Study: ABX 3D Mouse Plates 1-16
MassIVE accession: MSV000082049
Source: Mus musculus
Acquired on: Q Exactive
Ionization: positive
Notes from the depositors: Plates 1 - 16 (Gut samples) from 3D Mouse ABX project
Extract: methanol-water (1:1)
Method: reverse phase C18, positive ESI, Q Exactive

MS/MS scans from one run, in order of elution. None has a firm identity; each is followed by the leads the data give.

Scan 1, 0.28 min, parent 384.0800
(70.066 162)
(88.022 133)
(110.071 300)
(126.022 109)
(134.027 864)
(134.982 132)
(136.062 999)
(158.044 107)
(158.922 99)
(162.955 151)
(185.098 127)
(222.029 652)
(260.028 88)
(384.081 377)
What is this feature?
Low-mass fragments fit 136.062 C5H6N5+, 110.071 C5H8N3+, 70.066 C4H8N+. Possible markers: 136.062 (protonated adenine), 110.071 (histidine immonium), 70.066 (proline immonium). Formula candidates: C14H18N5O4S2+, score 0.09.

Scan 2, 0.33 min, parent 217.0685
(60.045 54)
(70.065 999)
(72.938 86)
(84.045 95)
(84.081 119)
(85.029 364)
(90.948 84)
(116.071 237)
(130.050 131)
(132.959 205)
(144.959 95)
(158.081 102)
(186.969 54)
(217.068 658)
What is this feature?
Low-mass fragments fit 84.045 C4H6NO+, 70.065 C4H8N+, 60.045 C2H6NO+. Possible markers: 70.065 (proline immonium).

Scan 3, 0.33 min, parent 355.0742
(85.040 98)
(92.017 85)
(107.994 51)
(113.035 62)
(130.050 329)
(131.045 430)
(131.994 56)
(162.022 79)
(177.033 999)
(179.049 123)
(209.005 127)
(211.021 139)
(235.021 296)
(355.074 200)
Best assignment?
Likely Cys-Gly disulfide, NC(CSSCC(N)C(=O)NCC(=O)O)C(=O)NCC(=O)O or a close isomer (C10H18N4O6S2, [M+H]+). Likely class: Carboxylic acids and derivatives. Confidence 0.74.
Assigned peaks: 355.074 = C10H19N4O6S2+ precursor; 235.021 = C7H11N2O3S2+; 211.021 = C5H11N2O3S2+; 209.005 = C5H9N2O3S2+; 179.049 = C5H11N2O3S+; 177.033 = C5H9N2O3S+; 162.022 = C5H8NO3S+; 131.045 = C4H7N2O3+; 130.050 = C5H8NO3+; 113.035 = C4H5N2O2+; 92.017 = C2H6NOS+; 85.040 = C3H5N2O+
Ranked candidates for C10H18N4O6S2 [M+H]+: Cys-Gly disulfide, NC(CSSCC(N)C(=O)NCC(=O)O)C(=O)NCC(=O)O, p=74%; none of these, p=26%
